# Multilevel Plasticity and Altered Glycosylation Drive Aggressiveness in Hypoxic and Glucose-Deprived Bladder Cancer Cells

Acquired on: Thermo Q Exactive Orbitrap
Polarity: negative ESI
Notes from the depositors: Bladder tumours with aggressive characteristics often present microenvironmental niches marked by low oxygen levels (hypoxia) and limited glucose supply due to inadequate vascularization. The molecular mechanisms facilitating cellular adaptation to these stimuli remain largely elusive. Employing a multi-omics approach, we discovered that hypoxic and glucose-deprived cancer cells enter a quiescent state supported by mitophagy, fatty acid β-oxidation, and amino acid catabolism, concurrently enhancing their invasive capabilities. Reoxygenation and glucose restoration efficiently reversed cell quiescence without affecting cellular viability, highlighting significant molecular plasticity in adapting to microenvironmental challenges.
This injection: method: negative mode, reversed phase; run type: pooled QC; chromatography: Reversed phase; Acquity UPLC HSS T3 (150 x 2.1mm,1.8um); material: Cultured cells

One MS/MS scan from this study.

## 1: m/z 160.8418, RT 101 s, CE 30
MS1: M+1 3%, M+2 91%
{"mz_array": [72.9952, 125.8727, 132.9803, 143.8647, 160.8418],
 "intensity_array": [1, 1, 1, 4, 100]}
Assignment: Likely inorganic or metal-containing ion.
